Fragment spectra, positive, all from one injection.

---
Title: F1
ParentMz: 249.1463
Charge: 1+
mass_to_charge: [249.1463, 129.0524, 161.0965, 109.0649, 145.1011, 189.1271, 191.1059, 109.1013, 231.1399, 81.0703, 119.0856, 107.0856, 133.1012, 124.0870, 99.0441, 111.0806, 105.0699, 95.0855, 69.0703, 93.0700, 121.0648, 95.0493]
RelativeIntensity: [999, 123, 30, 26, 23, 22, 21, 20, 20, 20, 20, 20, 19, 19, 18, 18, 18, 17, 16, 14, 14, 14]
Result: C13H22NaO3+; most likely C13H22O3 as [M+Na]+. No structure assigned. This scan alone may not settle the call. (p = 0.72). RT 2.6 min.
Peak formulas, by exact mass: 69.0703 C5H9+ (loss of C8H13NaO3) | 81.0703 C6H9+ (loss of C7H13NaO3) | 93.0700 C7H9+ (loss of C6H13NaO3) | 95.0493 C6H7O+ (loss of C7H15NaO2) | 95.0855 C7H11+ (loss of C6H11NaO3) | 99.0441 C5H7O2+ (loss of C8H15NaO) | 105.0699 C8H9+ (loss of C5H13NaO3) | 107.0856 C8H11+ (loss of C5H11NaO3) | 109.0649 C7H9O+ (loss of C6H13NaO2) | 109.1013 C8H13+ (loss of C5H9NaO3) | 111.0806 C7H11O+ (loss of C6H11NaO2) | 119.0856 C9H11+ (loss of C4H11NaO3) | 121.0648 C8H9O+ (loss of C5H13NaO2) | 129.0524 C4H10NaO3+ (loss of C9H12) | 133.1012 C10H13+ (loss of C3H9NaO3) | 145.1011 C11H13+ (loss of C2H9NaO3) | 161.0965 C11H13O+ (loss of C2H9NaO2) | 189.1271 C13H17O+ (loss of H5NaO2) | 249.1463 C13H22NaO3+ (precursor)

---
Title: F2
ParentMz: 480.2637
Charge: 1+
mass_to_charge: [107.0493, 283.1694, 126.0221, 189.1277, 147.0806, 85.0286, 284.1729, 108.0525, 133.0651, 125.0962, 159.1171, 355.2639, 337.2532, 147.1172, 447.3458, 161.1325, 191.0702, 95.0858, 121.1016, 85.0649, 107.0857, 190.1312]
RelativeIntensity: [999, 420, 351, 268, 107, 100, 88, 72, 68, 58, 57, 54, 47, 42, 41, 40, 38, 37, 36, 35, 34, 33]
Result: Fragments with one fitting formula: 159.1171 C12H15+, 85.0286 C4H5O2+. RT 2.7 min.

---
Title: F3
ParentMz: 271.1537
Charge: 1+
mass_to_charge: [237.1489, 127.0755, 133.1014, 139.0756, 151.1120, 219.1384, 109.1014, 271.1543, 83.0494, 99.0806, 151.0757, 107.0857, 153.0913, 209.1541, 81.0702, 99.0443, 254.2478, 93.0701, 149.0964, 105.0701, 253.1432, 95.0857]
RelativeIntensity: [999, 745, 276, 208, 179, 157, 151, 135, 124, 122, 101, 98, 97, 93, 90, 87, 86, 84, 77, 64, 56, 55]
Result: Ion formula probably C14H23O5+. Another ion of the same compound would help confirm this. (p = 0.86). RT 2.6 min.
Peak formulas, by exact mass: 81.0702 C6H9+ (loss of C8H14O5) | 83.0494 C5H7O+ (loss of C9H16O4) | 93.0701 C7H9+ (loss of C7H14O5) | 95.0857 C7H11+ (loss of C7H12O5) | 99.0443 C5H7O2+ (loss of C9H16O3) | 99.0806 C6H11O+ (loss of C8H12O4) | 105.0701 C8H9+ (loss of C6H14O5) | 107.0857 C8H11+ (loss of C6H12O5) | 109.1014 C8H13+ (loss of C6H10O5) | 127.0755 C7H11O2+ (loss of C7H12O3) | 133.1014 C10H13+ (loss of C4H10O5) | 139.0756 C8H11O2+ (loss of C6H12O3) | 149.0964 C10H13O+ (loss of C4H10O4) | 151.0757 C9H11O2+ (loss of C5H12O3) | 151.1120 C10H15O+ (loss of C4H8O4) | 153.0913 C9H13O2+ (loss of C5H10O3) | 209.1541 C13H21O2+ (loss of CH2O3) | 253.1432 C14H21O4+ (loss of H2O) | 271.1543 C14H23O5+ (precursor)

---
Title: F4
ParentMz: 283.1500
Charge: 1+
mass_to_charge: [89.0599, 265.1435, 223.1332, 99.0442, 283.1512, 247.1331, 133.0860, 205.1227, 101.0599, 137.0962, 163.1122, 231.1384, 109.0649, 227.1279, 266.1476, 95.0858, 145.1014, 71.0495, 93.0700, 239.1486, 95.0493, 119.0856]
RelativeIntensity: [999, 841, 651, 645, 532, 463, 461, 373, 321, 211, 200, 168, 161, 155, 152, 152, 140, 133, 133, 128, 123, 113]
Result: Fragments with one fitting formula: 145.1014 C11H13+, 119.0856 C9H11+, 95.0858 C7H11+, 93.0700 C7H9+, 89.0599 C4H9O2+, 71.0495 C4H7O+. RT 2.5 min.

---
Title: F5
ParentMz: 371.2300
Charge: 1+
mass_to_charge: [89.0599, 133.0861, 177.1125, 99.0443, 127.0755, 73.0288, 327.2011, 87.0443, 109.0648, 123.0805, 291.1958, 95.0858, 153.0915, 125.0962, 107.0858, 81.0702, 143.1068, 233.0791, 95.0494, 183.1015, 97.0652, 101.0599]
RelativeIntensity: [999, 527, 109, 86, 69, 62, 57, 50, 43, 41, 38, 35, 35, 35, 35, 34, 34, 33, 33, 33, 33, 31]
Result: [M+H]+ of C16H34O9; probably Octaethylene glycol, OCCOCCOCCOCCOCCOCCOCCOCCO or a near isomer. Likely class: Organooxygen compounds. (p = 0.82). RT 2.6 min.
Peak formulas, by exact mass: 73.0288 C3H5O2+ | 87.0443 C4H7O2+ | 89.0599 C4H9O2+ | 99.0443 C5H7O2+ | 109.0648 C7H9O+ | 123.0805 C8H11O+ | 127.0755 C7H11O2+ | 133.0861 C6H13O3+ | 177.1125 C8H17O4+ (loss of C8H18O5) | 327.2011 C14H31O8+ (loss of C2H4O)
Chance of each structure for C16H34O9 [M+H]+: Octaethylene glycol, OCCOCCOCCOCCOCCOCCOCCOCCO 42% | none of these 58%

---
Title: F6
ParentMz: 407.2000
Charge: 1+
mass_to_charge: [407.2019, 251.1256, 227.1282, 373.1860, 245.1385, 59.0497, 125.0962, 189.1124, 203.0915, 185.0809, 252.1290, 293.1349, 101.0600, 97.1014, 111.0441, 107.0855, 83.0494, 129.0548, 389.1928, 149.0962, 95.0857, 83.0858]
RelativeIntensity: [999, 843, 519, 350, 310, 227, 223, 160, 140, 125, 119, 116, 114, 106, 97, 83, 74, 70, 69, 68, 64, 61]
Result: Fragments with one fitting formula: 107.0855 C8H11+, 97.1014 C7H13+, 95.0857 C7H11+, 83.0858 C6H11+, 59.0497 C3H7O+. RT 2.7 min.

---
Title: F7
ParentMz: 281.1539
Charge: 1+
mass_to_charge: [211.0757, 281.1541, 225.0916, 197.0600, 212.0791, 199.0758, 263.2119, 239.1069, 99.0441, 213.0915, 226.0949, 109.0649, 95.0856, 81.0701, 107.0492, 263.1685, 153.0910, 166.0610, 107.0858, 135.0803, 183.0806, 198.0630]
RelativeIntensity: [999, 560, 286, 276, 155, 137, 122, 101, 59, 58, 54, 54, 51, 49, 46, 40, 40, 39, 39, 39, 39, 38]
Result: C19H21O2+; most likely C19H20O2 as [M+H]+. No structure assigned. (p = 0.77). RT 2.6 min.
Peak formulas, by exact mass: 81.0701 C6H9+ | 95.0856 C7H11+ (loss of C12H10O2) | 99.0441 C5H7O2+ (loss of C14H14) | 107.0492 C7H7O+ (loss of C12H14O) | 109.0649 C7H9O+ (loss of C12H12O) | 197.0600 C13H9O2+ (loss of C6H12) | 199.0758 C13H11O2+ (loss of C6H10) | 211.0757 C14H11O2+ (loss of C5H10) | 213.0915 C14H13O2+ (loss of C5H8) | 225.0916 C15H13O2+ (loss of C4H8) | 239.1069 C16H15O2+ (loss of C3H6) | 281.1541 C19H21O2+ (precursor)
Chance of each structure for C19H20O2 [M+H]+: Oc1ccc2cc1-c1cc(ccc1O)CCCC=CCC2 (in silico) 7% | Oc1ccc2cc1Oc1ccc(cc1)CCCC=CCC2 4% | none of these 89%

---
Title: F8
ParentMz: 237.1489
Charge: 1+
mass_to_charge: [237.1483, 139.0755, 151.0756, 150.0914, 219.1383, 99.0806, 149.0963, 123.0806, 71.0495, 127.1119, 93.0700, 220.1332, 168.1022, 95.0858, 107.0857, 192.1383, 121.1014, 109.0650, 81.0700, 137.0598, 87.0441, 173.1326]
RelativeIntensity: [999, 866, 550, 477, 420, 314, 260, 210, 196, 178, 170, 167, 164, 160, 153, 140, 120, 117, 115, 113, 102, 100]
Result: C14H21O3+; most likely C14H20O3 as [M+H]+. No structure assigned. (p = 0.86). RT 2.6 min.
Peak formulas, by exact mass: 71.0495 C4H7O+ (loss of C10H14O2) | 81.0700 C6H9+ (loss of C8H12O3) | 87.0441 C4H7O2+ (loss of C10H14O) | 93.0700 C7H9+ (loss of C7H12O3) | 95.0858 C7H11+ (loss of C7H10O3) | 99.0806 C6H11O+ (loss of C8H10O2) | 107.0857 C8H11+ (loss of C6H10O3) | 109.0650 C7H9O+ (loss of C7H12O2) | 121.1014 C9H13+ (loss of C5H8O3) | 123.0806 C8H11O+ (loss of C6H10O2) | 127.1119 C8H15O+ (loss of C6H6O2) | 137.0598 C8H9O2+ (loss of C6H12O) | 139.0755 C8H11O2+ (loss of C6H10O) | 149.0963 C10H13O+ (loss of C4H8O2) | 151.0756 C9H11O2+ (loss of C5H10O) | 173.1326 C13H17+ (loss of CH2O2 + H2O) | 219.1383 C14H19O2+ (loss of H2O) | 237.1483 C14H21O3+ (precursor)

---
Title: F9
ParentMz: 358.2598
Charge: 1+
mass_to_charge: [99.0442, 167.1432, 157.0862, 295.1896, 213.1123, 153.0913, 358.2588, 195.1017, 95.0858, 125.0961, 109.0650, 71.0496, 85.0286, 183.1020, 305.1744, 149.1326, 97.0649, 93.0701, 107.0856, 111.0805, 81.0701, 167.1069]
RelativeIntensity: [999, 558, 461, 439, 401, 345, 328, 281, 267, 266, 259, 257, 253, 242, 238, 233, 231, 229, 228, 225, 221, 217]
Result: C19H36NO5+; most likely C19H32O5 as [M+NH4]+. No structure assigned. (p = 0.74). RT 2.5 min.
Peak formulas, by exact mass: 71.0496 C4H7O+ | 81.0701 C6H9+ | 85.0286 C4H5O2+ | 93.0701 C7H9+ | 95.0858 C7H11+ | 97.0649 C6H9O+ | 99.0442 C5H7O2+ | 107.0856 C8H11+ | 109.0650 C7H9O+ | 111.0805 C7H11O+ | 125.0961 C8H13O+ | 149.1326 C11H17+ | 153.0913 C9H13O2+ | 157.0862 C8H13O3+ | 167.1069 C10H15O2+ (loss of C9H21NO3) | 167.1432 C11H19O+ (loss of C8H17NO4) | 183.1020 C10H15O3+ (loss of C9H21NO2) | 195.1017 C11H15O3+ (loss of C8H21NO2) | 213.1123 C11H17O4+ (loss of C8H19NO) | 295.1896 C17H27O4+ (loss of C2H9NO) | 358.2588 C19H36NO5+ (precursor)

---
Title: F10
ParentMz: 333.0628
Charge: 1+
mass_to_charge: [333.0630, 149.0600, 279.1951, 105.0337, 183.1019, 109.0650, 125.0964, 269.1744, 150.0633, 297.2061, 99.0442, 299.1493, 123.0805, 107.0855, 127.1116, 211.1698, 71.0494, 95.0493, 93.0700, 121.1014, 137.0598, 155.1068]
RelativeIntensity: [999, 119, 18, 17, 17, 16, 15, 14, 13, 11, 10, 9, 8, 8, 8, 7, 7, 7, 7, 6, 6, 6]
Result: Tentatively Sulfadimethoxine, COc1cc(NS(=O)(=O)c2ccc(N)cc2)nc(OC)n1 (C12H14N4O4S, [M+Na]+). Likely class: Benzene and substituted derivatives. Another ion of the same compound would help confirm this. (p = 0.53). RT 2.6 min.
Peak formulas, by exact mass: 71.0494 C4H7O+ | 93.0700 C7H9+ | 95.0493 C6H7O+ | 99.0442 C5H7O2+ | 105.0337 C7H5O+ | 107.0855 C8H11+ | 109.0650 C7H9O+ | 121.1014 C9H13+ | 123.0805 C8H11O+ | 125.0964 C8H13O+ | 137.0598 C8H9O2+ (loss of C4H5N4NaO2S) | 149.0600 C9H9O2+ (loss of C3H5N4NaO2S) | 183.1019 C11H14NNa+• | 333.0630 C12H14N4NaO4S+ (precursor)

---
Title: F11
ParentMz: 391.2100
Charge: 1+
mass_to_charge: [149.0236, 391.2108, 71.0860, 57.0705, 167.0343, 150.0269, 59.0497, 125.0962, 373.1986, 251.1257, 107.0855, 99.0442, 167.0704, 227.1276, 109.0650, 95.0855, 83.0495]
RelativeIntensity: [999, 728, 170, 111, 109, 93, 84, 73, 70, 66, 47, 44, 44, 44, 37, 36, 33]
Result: Ion formula probably C20H32NaO6+. (p = 0.67). RT 2.7 min.
Peak formulas, by exact mass: 57.0705 C4H9+ | 59.0497 C3H7O+ | 71.0860 C5H11+ | 99.0442 C5H7O2+ | 107.0855 C8H11+ | 125.0962 C8H13O+ | 149.0236 C8H5O3+ | 167.0343 C8H7O4+ | 167.0704 C9H11O3+ | 227.1276 C12H19O4+ (loss of C8H13NaO2) | 251.1257 C12H20NaO4+ (loss of C8H12O2) | 373.1986 C20H30NaO5+ (loss of H2O) | 391.2108 C20H32NaO6+ (precursor)

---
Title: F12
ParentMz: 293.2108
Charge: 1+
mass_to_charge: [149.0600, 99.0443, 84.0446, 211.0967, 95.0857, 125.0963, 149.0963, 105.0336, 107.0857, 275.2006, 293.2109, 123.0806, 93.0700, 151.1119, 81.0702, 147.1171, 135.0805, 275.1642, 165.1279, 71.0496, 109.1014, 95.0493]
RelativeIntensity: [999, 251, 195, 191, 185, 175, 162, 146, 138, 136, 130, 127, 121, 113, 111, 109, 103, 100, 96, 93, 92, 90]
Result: Ion formula probably C18H29O3+. (p = 0.80). RT 2.6 min.
Peak formulas, by exact mass: 71.0496 C4H7O+ | 81.0702 C6H9+ | 93.0700 C7H9+ | 95.0493 C6H7O+ (loss of C12H22O2) | 95.0857 C7H11+ (loss of C11H18O3) | 99.0443 C5H7O2+ (loss of C13H22O) | 105.0336 C7H5O+ (loss of C11H24O2) | 107.0857 C8H11+ (loss of C10H18O3) | 109.1014 C8H13+ (loss of C10H16O3) | 123.0806 C8H11O+ (loss of C10H18O2) | 125.0963 C8H13O+ (loss of C10H16O2) | 135.0805 C9H11O+ (loss of C9H18O2) | 147.1171 C11H15+ (loss of C7H14O3) | 149.0600 C9H9O2+ (loss of C9H20O) | 149.0963 C10H13O+ (loss of C8H16O2) | 151.1119 C10H15O+ (loss of C8H14O2) | 165.1279 C11H17O+ (loss of C7H12O2) | 275.2006 C18H27O2+ (loss of H2O) | 293.2109 C18H29O3+ (precursor)

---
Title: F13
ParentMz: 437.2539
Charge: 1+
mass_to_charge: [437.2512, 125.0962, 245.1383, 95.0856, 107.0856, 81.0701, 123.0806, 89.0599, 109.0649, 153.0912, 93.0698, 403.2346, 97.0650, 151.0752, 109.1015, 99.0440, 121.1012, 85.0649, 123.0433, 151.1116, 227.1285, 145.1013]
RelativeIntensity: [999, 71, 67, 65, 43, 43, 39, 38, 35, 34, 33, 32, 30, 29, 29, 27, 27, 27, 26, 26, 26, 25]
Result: Ion formula probably C24H38NO4S+. What was isolated is the M+1 isotope of that ion. (p = 0.70). RT 2.7 min.

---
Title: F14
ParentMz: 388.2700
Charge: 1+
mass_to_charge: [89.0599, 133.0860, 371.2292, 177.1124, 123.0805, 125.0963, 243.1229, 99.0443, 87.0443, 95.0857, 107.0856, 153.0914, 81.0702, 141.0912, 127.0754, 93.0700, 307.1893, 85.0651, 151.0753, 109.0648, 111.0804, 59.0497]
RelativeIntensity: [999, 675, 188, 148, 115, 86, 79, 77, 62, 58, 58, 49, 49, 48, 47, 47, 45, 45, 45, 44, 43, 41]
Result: C20H38NO6+; most likely C20H34O6 as [M+NH4]+. No structure assigned. (p = 0.84). RT 2.6 min.
Peak formulas, by exact mass: 59.0497 C3H7O+ | 81.0702 C6H9+ | 85.0651 C5H9O+ | 87.0443 C4H7O2+ | 89.0599 C4H9O2+ | 93.0700 C7H9+ | 95.0857 C7H11+ | 99.0443 C5H7O2+ | 107.0856 C8H11+ | 109.0648 C7H9O+ | 111.0804 C7H11O+ | 123.0805 C8H11O+ | 125.0963 C8H13O+ | 127.0754 C7H11O2+ | 133.0860 C6H13O3+ | 141.0912 C8H13O2+ | 151.0753 C9H11O2+ | 153.0914 C9H13O2+ | 177.1124 C8H17O4+ | 243.1229 C12H19O5+ (loss of C8H19NO) | 307.1893 C18H27O4+ (loss of C2H11NO2)

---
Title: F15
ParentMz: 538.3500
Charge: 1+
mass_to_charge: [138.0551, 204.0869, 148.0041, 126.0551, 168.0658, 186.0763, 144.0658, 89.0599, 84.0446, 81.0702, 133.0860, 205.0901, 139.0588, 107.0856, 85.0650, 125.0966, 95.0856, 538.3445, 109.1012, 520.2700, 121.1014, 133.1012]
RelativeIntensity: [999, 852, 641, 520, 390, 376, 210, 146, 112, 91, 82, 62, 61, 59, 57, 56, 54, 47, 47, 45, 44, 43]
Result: Ion formula probably C26H53NO8P+. This spectrum alone may not be enough to confirm it. (p = 0.51). RT 2.7 min.
Peak formulas, by exact mass: 81.0702 C6H9+ | 84.0446 C4H6NO+ | 85.0650 C5H9O+ | 89.0599 C4H9O2+ | 95.0856 C7H11+ | 107.0856 C8H11+ | 109.1012 C8H13+ | 121.1014 C9H13+ | 125.0966 C8H13O+ | 126.0551 C6H8NO2+ | 133.0860 C6H13O3+ | 133.1012 C10H13+ | 138.0551 C7H8NO2+ | 144.0658 C6H10NO3+ | 168.0658 C8H10NO3+ | 186.0763 C8H12NO4+ | 204.0869 C8H14NO5+

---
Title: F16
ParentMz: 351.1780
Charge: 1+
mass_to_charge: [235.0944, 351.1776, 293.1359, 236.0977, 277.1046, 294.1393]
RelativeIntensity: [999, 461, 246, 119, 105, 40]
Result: C17H28NaO6+; most likely C17H28O6 as [M+Na]+. No structure assigned. (p = 0.89). RT 2.5 min.
Peak formulas, by exact mass: 235.0944 C11H16NaO4+ (loss of C6H12O2) | 277.1046 C13H18NaO5+ (loss of C4H10O) | 293.1359 C14H22NaO5+ (loss of C3H6O) | 351.1776 C17H28NaO6+ (precursor)

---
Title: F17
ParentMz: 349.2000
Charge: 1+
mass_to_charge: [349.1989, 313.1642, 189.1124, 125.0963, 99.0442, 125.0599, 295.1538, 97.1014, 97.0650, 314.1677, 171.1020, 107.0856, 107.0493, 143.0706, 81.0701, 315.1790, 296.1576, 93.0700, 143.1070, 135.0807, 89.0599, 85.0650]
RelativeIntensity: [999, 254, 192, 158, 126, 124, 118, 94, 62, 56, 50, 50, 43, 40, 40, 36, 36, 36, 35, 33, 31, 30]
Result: Ion formula probably C20H29O5+. This scan alone may not settle the call. (p = 0.85). RT 2.6 min.
Peak formulas, by exact mass: 81.0701 C6H9+ | 85.0650 C5H9O+ | 93.0700 C7H9+ | 97.0650 C6H9O+ | 97.1014 C7H13+ | 99.0442 C5H7O2+ | 107.0493 C7H7O+ | 107.0856 C8H11+ | 125.0599 C7H9O2+ | 125.0963 C8H13O+ | 135.0807 C9H11O+ | 143.0706 C7H11O3+ | 143.1070 C8H15O2+ | 171.1020 C9H15O3+ (loss of C11H14O2) | 189.1124 C9H17O4+ (loss of C11H12O) | 295.1538 C16H23O5+ (loss of C4H6) | 349.1989 C20H29O5+ (precursor)

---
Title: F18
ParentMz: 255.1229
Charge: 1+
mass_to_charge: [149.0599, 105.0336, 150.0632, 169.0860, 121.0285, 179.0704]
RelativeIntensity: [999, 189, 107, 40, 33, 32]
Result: Likely 2-[2-(2-hydroxyethoxy)ethoxy]ethyl benzoate, O=C(OCCOCCOCCO)c1ccccc1 (C13H18O5, [M+H]+). Likely class: Benzene and substituted derivatives. (p = 0.79). RT 2.6 min.
Peak formulas, by exact mass: 105.0336 C7H5O+ benzoyl | 149.0599 C9H9O2+ (piece *CCOC(=O)c1ccccc1)
Chance of each structure for C13H18O5 [M+H]+: 2-[2-(2-hydroxyethoxy)ethoxy]ethyl benzoate, O=C(OCCOCCOCCO)c1ccccc1 79% | none of these 21%

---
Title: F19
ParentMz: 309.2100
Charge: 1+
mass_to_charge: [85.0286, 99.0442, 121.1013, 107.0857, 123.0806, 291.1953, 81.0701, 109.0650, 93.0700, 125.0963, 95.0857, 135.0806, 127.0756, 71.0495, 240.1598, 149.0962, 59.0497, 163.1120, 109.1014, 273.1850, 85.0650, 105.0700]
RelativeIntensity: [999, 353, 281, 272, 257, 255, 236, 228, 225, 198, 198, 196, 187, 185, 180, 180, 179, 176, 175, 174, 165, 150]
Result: Fragments with one fitting formula: 121.1013 C9H13+, 109.1014 C8H13+, 107.0857 C8H11+, 105.0700 C8H9+, 95.0857 C7H11+, 93.0700 C7H9+, 85.0286 C4H5O2+, 81.0701 C6H9+, 59.0497 C3H7O+. RT 2.5 min.

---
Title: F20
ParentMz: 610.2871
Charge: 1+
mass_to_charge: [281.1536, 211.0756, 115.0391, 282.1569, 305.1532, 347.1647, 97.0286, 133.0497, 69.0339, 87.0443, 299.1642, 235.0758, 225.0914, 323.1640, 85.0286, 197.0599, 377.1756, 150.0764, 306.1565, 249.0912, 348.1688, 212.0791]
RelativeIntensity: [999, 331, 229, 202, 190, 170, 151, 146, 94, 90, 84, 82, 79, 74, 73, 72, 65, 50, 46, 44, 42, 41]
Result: [M+NH4]+ of C30H40O12; a weak lead is Aceroside III, OCC1(O)COC(OCC2OC(OC3CCCCc4ccc(O)c(c4)Oc4ccc(cc4)CC3)C(O)C(O)C2O)C1O or something close to it. (p = 0.52). RT 2.6 min.
Peak formulas, by exact mass: 69.0339 C4H5O+ | 85.0286 C4H5O2+ | 87.0443 C4H7O2+ | 97.0286 C5H5O2+ | 115.0391 C5H7O3+ | 133.0497 C5H9O4+ | 150.0764 C5H12NO4+ | 197.0599 C13H9O2+ | 211.0756 C14H11O2+ | 225.0914 C15H13O2+ | 235.0758 C16H11O2+ | 249.0912 C17H13O2+ | 281.1536 C19H21O2+ | 299.1642 C19H23O3+ | 305.1532 C21H21O2+ | 323.1640 C21H23O3+
Chance of each structure for C30H40O12 [M+NH4]+: Aceroside III, OCC1(O)COC(OCC2OC(OC3CCCCc4ccc(O)c(c4)Oc4ccc(cc4)CC3)C(O)C(O)C2O)C1O 34% | OCC1(O)COC(OCC2OC(OC3CCCCc4ccc(O)c(c4)Oc4cccc(c4)CC3)C(O)C(O)C2O)C1O 13% | none of these 53%

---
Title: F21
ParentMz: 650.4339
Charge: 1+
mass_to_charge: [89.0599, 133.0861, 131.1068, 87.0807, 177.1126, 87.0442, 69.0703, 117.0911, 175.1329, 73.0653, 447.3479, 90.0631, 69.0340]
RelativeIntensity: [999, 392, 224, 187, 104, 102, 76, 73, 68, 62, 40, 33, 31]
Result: C29H64NO14+; most likely C29H60O14 as [M+NH4]+. No structure assigned. Likely class: Organooxygen compounds. (p = 0.73). RT 2.6 min.
Peak formulas, by exact mass: 69.0703 C5H9+ | 73.0653 C4H9O+ | 87.0442 C4H7O2+ | 87.0807 C5H11O+ | 89.0599 C4H9O2+ | 117.0911 C6H13O2+ | 131.1068 C7H15O2+ | 133.0861 C6H13O3+ | 175.1329 C9H19O3+ | 177.1126 C8H17O4+
Chance of each structure for C29H60O14 [M+NH4]+: CCCOCCOCCOCCOCCOCCOCCOCCOCCOCCOCCOCCOCCOCCO (in silico) 9% | CC(C)OCCOCCOCCOCCOCCOCCOCCOCCOCCOCCOCCOCCOCCO (in silico) 6% | none of these 85%

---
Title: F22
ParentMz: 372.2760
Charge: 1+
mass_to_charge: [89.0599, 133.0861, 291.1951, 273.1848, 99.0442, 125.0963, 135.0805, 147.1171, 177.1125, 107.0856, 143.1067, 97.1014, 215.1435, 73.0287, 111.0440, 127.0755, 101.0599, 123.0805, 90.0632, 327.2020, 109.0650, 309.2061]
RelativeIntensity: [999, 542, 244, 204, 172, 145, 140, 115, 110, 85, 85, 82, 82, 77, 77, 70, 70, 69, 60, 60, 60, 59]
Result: C20H38NO5+; most likely C20H34O5 as [M+NH4]+. No structure assigned. (p = 0.78). RT 2.7 min.
Peak formulas, by exact mass: 73.0287 C3H5O2+ | 97.1014 C7H13+ | 99.0442 C5H7O2+ | 101.0599 C5H9O2+ | 107.0856 C8H11+ | 109.0650 C7H9O+ | 111.0440 C6H7O2+ | 123.0805 C8H11O+ | 125.0963 C8H13O+ | 127.0755 C7H11O2+ | 135.0805 C9H11O+ | 143.1067 C8H15O2+ | 147.1171 C11H15+ | 273.1848 C18H25O2+ (loss of C2H13NO3) | 291.1951 C18H27O3+ (loss of C2H11NO2) | 309.2061 C18H29O4+ (loss of C2H9NO)

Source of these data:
Source: Homo sapiens
Instrument: Q Exactive
Study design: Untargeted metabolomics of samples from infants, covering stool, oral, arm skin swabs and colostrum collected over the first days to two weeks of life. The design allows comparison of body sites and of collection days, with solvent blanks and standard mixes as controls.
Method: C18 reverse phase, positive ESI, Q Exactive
Material: feces
Time: day 6
Extract: ethanol-water (9:1)
Keywords: SEED, untargeted metabolomics, fecal
Repository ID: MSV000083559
